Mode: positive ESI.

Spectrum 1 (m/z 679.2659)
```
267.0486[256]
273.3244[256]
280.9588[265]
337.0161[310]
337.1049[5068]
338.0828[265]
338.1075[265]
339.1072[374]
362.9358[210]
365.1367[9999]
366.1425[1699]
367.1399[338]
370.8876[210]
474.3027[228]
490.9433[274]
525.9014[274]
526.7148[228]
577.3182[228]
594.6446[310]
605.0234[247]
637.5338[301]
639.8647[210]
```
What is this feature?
Not annotated. Eluted at 12.9 min.

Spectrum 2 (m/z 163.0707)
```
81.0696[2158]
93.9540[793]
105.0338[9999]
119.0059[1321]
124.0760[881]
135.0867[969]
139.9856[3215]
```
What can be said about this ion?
Low-mass fragments fit 81.0696 C6H9+. Eluted at 13.0 min.

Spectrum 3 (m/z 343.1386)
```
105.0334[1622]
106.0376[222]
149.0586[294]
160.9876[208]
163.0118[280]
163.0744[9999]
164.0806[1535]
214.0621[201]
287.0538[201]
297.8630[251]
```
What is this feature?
Tentative composition C16H23O8+. Another ion of the same compound would help confirm this. Eluted at 13.0 min.
Peak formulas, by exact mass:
- 163.0744 C10H11O2+
- 105.0334 C7H5O+

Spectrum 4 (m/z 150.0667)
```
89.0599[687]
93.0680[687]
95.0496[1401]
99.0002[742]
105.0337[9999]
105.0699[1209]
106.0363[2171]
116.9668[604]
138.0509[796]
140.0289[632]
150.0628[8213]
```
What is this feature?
Ion formula C7H8N3O+; adduct and structure open. This scan alone may not settle the call. Eluted at 12.7 min.

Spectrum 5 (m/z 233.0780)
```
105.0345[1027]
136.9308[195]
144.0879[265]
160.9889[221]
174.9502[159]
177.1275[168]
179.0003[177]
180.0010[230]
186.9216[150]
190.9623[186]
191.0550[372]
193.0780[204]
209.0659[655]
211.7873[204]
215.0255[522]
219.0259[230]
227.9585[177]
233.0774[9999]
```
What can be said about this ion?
Tentative composition C11H14NaO4+. This scan alone may not settle the call. Eluted at 13.0 min.

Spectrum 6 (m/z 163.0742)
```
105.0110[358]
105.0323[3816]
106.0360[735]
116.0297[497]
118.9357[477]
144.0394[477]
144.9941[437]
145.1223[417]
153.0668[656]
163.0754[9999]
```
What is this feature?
Ion formula C10H11O2+; adduct and structure open. This scan alone may not settle the call. Eluted at 12.7 min.

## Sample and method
Species: Homo sapiens
Instrument: maXis
Preparation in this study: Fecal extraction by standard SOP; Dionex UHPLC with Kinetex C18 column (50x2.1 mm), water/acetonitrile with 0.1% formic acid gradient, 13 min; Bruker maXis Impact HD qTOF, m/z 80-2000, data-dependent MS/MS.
Sample: material: feces
Study: Danone fermentation study
